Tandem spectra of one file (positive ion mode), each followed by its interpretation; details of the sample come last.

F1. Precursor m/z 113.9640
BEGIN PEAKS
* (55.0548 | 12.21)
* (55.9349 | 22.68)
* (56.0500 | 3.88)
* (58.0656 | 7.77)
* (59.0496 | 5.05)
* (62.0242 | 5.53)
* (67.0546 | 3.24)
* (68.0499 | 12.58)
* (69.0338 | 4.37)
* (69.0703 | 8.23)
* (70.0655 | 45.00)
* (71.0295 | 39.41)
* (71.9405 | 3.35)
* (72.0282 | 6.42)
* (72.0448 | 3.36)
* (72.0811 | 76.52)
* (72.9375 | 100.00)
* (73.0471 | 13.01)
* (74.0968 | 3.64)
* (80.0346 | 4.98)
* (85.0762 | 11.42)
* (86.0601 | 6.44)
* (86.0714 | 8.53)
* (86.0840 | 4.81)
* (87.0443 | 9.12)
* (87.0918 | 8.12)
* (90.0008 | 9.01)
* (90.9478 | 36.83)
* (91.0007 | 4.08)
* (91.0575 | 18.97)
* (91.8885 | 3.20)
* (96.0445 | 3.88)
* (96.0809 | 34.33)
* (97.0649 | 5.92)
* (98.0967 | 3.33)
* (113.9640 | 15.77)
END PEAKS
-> Likely iron adduct ion: FeC2H4NO+. This scan alone may not settle the call. Eluted at 2.3 min.

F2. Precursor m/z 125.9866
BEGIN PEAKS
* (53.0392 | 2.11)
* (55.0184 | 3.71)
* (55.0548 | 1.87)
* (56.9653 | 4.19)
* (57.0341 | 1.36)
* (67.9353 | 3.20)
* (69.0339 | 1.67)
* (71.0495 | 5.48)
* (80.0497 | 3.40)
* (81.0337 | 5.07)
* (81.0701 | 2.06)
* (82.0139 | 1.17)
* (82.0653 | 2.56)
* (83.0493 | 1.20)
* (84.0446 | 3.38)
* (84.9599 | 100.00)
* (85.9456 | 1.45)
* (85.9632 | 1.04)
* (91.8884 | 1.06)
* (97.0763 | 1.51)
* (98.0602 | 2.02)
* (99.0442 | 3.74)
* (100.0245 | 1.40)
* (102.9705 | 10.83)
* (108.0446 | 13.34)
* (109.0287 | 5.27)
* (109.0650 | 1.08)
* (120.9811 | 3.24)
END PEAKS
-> Likely calcium adduct ion: CaC3H4NO2+. Eluted at 2.1 min.

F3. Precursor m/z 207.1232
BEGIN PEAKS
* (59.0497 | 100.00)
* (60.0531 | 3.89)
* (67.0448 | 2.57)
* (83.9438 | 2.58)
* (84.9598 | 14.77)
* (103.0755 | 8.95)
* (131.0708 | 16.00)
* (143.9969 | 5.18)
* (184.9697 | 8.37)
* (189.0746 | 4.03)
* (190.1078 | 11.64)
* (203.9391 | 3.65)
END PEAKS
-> Ion C9H19O5+, likely [M+H]+ of C9H18O5; structure open. Eluted at 2.1 min.
Peak assignments: 59.0497 = C3H7O+; 103.0755 = C5H11O2+; 131.0708 = C6H11O3+
Possible structures for C9H18O5 [M+H]+ (probability): COCCOCCOCCOC(C)=O 0.10; something else 0.90

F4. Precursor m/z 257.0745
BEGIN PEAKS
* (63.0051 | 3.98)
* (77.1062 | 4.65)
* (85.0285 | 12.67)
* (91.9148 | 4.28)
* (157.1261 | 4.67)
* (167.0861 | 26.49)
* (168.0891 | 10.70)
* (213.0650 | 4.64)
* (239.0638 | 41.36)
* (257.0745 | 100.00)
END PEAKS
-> [M+Na]+ of C8H14N2O6; best candidate, uncertain: Ethylenediaminetriacetic acid, O=C(O)CNCCN(CC(=O)O)CC(=O)O. This scan alone may not settle the call. Eluted at 2.1 min.
Peak assignments: 85.0285 = C4H5O2+; 239.0638 = C8H12N2NaO5+; 257.0745 = precursor
Possible structures for C8H14N2O6 [M+Na]+ (probability): Ethylenediaminetriacetic acid, O=C(O)CNCCN(CC(=O)O)CC(=O)O 0.68; something else 0.32

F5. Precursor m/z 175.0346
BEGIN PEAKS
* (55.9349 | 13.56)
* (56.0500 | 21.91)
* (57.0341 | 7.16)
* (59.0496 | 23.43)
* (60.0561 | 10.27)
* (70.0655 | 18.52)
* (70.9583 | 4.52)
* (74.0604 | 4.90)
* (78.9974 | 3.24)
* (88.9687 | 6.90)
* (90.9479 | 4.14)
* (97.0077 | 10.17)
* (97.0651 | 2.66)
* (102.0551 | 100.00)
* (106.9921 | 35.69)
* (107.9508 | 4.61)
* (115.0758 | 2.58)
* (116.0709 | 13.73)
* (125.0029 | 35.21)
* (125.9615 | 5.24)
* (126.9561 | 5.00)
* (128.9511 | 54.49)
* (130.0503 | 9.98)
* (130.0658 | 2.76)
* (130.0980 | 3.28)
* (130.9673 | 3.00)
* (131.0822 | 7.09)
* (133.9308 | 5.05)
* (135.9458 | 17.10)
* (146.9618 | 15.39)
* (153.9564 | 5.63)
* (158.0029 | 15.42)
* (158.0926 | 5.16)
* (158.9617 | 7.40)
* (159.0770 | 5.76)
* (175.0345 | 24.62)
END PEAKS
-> Reads as inorganic or metal-containing ion. This scan alone may not settle the call. Eluted at 2.2 min.

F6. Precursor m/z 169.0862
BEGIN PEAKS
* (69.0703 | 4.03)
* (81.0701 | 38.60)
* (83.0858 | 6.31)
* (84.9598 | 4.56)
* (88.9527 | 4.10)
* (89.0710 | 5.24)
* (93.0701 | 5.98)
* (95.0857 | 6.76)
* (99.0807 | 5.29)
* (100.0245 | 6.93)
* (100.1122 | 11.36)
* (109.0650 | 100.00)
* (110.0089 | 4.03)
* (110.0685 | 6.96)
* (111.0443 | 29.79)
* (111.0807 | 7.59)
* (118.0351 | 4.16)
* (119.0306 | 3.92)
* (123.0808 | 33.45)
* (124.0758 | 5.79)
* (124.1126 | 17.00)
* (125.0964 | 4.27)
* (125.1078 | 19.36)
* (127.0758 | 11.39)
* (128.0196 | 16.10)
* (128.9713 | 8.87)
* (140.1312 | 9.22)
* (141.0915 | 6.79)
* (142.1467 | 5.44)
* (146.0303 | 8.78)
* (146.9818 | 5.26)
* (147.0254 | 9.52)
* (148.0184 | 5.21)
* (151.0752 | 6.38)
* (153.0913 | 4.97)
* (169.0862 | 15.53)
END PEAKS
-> Ion C9H13O3+, likely [M+H]+ of C9H12O3; structure open. Eluted at 2.1 min.
Peak assignments: 69.0703 = C5H9+; 81.0701 = C6H9+; 83.0858 = C6H11+; 93.0701 = C7H9+; 95.0857 = C7H11+; 99.0807 = C6H11O+; 109.0650 = C7H9O+; 111.0443 = C6H7O2+; 111.0807 = C7H11O+; 123.0808 = C8H11O+; 125.0964 = C8H13O+; 127.0758 = C7H11O2+; 141.0915 = C8H13O2+; 151.0752 = C9H11O2+; 169.0862 = precursor

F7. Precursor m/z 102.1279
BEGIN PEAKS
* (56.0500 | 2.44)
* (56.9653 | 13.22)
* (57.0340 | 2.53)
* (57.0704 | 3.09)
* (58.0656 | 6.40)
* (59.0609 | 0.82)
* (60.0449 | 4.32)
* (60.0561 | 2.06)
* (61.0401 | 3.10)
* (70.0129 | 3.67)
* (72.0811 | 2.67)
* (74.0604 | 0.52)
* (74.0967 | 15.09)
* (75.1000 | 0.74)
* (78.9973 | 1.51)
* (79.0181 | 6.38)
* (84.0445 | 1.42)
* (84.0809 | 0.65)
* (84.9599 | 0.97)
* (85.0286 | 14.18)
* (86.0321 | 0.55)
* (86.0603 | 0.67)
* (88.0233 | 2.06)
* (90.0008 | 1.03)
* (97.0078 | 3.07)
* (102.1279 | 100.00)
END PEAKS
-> Ion C6H16N+, likely [M+H]+ of C6H15N; structure open. Eluted at 2.3 min.

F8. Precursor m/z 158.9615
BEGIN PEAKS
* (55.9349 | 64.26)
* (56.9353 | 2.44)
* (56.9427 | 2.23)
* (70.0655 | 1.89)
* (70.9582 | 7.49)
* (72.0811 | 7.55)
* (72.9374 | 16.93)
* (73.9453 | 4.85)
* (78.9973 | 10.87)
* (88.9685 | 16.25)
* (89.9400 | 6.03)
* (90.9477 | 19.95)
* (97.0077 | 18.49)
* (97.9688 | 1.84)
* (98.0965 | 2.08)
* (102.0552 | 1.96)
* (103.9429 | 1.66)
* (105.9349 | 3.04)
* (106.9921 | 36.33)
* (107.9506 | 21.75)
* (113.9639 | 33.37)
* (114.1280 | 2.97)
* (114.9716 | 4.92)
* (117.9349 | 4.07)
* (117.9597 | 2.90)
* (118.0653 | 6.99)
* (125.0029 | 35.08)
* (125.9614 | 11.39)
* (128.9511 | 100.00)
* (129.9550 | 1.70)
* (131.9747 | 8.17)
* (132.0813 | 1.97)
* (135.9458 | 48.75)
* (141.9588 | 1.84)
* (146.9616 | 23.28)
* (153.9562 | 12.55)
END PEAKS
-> Reads as inorganic or metal-containing ion. Eluted at 2.2 min.

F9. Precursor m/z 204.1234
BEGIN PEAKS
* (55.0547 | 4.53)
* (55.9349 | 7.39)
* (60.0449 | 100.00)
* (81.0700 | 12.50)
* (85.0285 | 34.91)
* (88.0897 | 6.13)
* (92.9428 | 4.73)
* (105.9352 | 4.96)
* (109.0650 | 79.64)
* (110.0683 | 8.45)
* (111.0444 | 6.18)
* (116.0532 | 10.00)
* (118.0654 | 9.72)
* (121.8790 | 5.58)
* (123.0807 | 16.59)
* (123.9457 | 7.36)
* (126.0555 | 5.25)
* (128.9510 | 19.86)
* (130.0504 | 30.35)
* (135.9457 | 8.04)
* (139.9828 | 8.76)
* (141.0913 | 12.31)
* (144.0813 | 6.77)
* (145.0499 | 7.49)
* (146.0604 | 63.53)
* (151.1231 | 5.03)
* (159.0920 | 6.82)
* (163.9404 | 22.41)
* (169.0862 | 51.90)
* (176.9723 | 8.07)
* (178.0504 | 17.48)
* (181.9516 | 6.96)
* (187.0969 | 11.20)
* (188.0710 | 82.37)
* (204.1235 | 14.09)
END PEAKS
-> Ion formula C9H18NO4+; adduct and structure open. This scan alone may not settle the call. Eluted at 2.1 min.
Peak assignments: 55.0547 = C4H7+; 60.0449 = C2H6NO+; 81.0700 = C6H9+; 85.0285 = C4H5O2+; 109.0650 = C7H9O+; 111.0444 = C6H7O2+; 118.0654 = C8H8N+; 123.0807 = C8H11O+; 126.0555 = C6H8NO2+; 130.0504 = C5H8NO3+; 141.0913 = C8H13O2+; 145.0499 = C6H9O4+; 169.0862 = C9H13O3+; 187.0969 = C9H15O4+; 204.1235 = precursor

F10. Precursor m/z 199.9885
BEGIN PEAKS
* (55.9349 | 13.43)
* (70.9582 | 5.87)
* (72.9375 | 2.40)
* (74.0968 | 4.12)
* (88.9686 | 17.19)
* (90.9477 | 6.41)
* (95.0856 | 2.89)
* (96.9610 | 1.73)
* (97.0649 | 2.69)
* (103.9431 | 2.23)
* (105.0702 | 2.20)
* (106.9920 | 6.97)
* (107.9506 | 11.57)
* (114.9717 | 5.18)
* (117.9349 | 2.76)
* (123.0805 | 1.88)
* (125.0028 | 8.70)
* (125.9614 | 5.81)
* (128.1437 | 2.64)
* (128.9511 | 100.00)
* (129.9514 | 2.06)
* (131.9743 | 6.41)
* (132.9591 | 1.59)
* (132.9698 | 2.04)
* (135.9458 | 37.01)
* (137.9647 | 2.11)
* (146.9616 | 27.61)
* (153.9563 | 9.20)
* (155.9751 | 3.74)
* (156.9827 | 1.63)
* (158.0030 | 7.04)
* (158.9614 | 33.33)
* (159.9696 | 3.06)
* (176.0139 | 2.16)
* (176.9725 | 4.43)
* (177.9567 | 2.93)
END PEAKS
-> Reads as inorganic or metal-containing ion. Eluted at 2.2 min.

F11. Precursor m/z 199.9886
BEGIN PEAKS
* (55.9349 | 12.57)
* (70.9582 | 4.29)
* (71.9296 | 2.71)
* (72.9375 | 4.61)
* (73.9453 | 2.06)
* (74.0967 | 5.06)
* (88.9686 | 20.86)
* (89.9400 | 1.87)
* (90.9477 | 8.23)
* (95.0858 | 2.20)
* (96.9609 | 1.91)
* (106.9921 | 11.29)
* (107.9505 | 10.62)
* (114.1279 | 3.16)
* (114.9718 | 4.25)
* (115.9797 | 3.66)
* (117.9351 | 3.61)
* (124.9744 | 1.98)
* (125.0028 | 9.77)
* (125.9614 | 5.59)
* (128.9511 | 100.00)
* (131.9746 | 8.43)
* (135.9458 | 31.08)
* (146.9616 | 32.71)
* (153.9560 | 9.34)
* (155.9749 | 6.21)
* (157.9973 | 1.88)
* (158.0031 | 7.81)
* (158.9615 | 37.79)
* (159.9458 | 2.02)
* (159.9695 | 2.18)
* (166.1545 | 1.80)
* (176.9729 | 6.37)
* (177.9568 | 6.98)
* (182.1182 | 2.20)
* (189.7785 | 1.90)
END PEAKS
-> Reads as inorganic or metal-containing ion. Eluted at 2.1 min.

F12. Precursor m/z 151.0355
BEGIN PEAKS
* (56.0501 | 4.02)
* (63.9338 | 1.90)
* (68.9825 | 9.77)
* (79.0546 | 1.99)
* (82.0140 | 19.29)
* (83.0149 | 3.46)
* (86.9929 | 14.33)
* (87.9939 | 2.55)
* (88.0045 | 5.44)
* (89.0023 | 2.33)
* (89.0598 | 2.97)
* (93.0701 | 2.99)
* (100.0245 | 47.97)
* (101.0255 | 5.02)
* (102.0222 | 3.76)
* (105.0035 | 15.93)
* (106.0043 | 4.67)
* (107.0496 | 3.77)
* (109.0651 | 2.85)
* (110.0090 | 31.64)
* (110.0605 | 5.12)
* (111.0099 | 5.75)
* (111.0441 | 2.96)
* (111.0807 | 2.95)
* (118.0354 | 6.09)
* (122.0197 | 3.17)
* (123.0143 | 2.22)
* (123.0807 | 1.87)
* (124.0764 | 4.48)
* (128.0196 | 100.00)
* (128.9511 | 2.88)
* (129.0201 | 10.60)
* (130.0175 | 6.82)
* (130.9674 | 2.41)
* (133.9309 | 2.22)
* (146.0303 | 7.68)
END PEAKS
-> Likely magnesium adduct ion: MgC5H7N2O2+. Eluted at 2.3 min.

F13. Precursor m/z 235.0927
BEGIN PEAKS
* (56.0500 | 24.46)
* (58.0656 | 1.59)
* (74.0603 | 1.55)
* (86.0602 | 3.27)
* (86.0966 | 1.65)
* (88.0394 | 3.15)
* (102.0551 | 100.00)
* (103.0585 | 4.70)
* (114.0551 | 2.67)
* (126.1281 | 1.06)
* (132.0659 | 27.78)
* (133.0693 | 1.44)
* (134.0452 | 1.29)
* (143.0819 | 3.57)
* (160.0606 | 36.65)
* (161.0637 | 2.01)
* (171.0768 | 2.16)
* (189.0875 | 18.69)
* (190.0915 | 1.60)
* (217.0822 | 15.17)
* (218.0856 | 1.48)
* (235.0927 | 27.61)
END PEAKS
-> Likely Ethylenediaminetriacetic acid, O=C(O)CNCCN(CC(=O)O)CC(=O)O (C8H14N2O6, [M+H]+). Eluted at 2.3 min.
Peak assignments: 56.0500 = C3H6N+; 102.0551 = C4H8NO2+ from *CCNCC(=O)O; 132.0659 = C5H10NO3+; 160.0606 = C6H10NO4+ from *CCN(CC(=O)O)CC(=O)O; 189.0875 = C7H13N2O4+; 217.0822 = C8H13N2O5+; 235.0927 = precursor
Possible structures for C8H14N2O6 [M+H]+ (probability): Ethylenediaminetriacetic acid, O=C(O)CNCCN(CC(=O)O)CC(=O)O 0.71; something else 0.29

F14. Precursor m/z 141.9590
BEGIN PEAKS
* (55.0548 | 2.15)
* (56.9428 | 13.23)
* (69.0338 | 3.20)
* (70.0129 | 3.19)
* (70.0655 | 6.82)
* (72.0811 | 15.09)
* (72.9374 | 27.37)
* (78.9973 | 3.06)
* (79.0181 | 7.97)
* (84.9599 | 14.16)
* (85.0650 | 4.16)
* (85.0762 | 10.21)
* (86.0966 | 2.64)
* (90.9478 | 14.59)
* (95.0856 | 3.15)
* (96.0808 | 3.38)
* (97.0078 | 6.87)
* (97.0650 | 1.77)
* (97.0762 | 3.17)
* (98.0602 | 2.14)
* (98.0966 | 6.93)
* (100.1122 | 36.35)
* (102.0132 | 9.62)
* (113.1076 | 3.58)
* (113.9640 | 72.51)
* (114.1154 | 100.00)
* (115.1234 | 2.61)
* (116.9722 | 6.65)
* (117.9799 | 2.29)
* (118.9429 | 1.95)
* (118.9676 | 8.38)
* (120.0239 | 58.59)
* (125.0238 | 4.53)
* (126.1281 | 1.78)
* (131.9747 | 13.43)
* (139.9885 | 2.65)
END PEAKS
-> Likely iron adduct ion: FeC3H4NO2+. Eluted at 2.2 min.

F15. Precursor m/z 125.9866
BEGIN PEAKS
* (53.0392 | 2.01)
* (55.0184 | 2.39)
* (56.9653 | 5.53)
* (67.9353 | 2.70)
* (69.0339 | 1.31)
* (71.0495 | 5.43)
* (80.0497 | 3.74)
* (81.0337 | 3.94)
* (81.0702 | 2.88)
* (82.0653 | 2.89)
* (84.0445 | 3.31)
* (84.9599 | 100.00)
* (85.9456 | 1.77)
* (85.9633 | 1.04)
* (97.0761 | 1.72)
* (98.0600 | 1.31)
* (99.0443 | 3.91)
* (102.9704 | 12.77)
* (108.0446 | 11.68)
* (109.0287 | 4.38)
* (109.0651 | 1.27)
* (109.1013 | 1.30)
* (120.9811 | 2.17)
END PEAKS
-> Likely calcium adduct ion: CaC3H4NO2+. Eluted at 2.3 min.

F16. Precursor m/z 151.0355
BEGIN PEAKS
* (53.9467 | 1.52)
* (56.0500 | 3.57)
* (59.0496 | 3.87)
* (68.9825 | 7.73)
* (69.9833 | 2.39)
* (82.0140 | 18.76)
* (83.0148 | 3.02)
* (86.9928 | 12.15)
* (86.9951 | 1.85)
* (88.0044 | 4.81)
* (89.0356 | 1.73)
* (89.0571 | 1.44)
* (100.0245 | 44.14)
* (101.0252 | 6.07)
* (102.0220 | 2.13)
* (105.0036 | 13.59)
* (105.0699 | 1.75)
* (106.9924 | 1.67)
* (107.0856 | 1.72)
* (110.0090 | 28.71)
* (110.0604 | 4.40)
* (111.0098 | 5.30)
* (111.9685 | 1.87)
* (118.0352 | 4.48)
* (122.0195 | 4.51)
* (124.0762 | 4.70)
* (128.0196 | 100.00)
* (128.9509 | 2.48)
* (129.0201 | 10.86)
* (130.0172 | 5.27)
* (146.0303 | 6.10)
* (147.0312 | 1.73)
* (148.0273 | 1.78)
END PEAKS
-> Likely magnesium adduct ion: MgC5H7N2O2+. Eluted at 2.1 min.

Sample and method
Source: Homo sapiens
MS platform: Q Exactive
Study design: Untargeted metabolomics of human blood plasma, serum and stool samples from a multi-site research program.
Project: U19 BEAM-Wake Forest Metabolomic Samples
Keywords: Serum, Plasma, Fecal
MassIVE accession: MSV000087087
